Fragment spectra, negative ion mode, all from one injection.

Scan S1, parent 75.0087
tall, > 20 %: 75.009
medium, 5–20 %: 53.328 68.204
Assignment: Ion formula probably C2H3O3-. May be an in-source fragment. Retention 258 s. Energy setting: 40.

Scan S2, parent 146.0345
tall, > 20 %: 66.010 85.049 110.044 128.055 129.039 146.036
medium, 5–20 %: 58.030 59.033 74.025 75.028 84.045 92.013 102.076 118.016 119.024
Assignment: Small ions: 74.025 C2H4NO2-. The spectrum may be mixed. Retention 258 s. Energy setting: 40.

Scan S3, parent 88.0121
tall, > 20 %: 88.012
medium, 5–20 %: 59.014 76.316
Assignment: C3H3O3-; most likely C3H4O3 as [M-H]-. No structure assigned. What was isolated is the M+1 isotope of that ion. (p = 0.91) The spectrum may be mixed. Retention 258 s. Energy setting: 40.

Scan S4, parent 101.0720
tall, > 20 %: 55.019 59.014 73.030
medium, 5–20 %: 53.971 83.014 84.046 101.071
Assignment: Ion formula probably C4H9N2O-. The spectrum may be mixed. Retention 260 s. Energy setting: 40.

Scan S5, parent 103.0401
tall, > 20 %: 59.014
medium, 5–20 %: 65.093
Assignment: Composition C4H7O3-; not identified further. A better scan would help confirm this. (p = 0.98) The spectrum may be mixed. Retention 260 s. Energy setting: 40.
Peaks: 59.014 C2H3O2- (C2H4O lost)

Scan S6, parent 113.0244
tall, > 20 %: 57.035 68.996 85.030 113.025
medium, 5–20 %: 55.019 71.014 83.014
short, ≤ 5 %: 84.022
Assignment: C5H5O3-; most likely C5H6O3 as [M-H]-. No structure assigned. A better scan would help confirm this. (p = 0.92) The spectrum may be mixed. Retention 259 s. Energy setting: 40.
Peaks: 55.019 C3H3O- (C2H2O2 lost); 57.035 C3H5O- (C2O2 lost); 71.014 C3H3O2- (C2H2O lost); 83.014 C4H3O2- (CH2O lost); 85.030 C4H5O2- (CO lost); 113.025 C5H5O3- precursor
Ranked candidates for C5H6O3 [M-H]-: CC1=C(O)C(=O)CO1, p=0.33; 2-hydroxypent-2-enedial, O=CCC=C(O)C=O, p=0.11; 2-hydroxy-5-methylfuran-3-one, CC1=CC(=O)C(O)O1, p=0.04; something else, p=0.52

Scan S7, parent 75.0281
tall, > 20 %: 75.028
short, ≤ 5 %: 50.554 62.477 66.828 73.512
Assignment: Ion formula probably C2H4NO2-. What was isolated is the M+1 isotope of that ion. The spectrum may be mixed. Retention 258 s. Energy setting: 40.

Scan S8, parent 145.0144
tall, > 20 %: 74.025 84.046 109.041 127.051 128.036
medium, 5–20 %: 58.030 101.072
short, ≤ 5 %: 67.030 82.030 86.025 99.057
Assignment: Composition C5H5O5-; not identified further. Some main peaks are unassigned, so the spectrum may be mixed. The spectrum may be mixed. Retention 258 s. Energy setting: 40.

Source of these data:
Acquired on: Thermo Orbitrap Exploris 120
Run type: pooled QC
This injection: material: Colon; chromatography: HILIC; Premier ZHILIC column (2.1 × 100 mm, 1.7 μm)
Project: In Vivo Metabolic Flux Analysis of Glycolysis and the Pentose Phosphate Pathway Using U-¹³C-Glucose Stable Isotope Tracing
Accession: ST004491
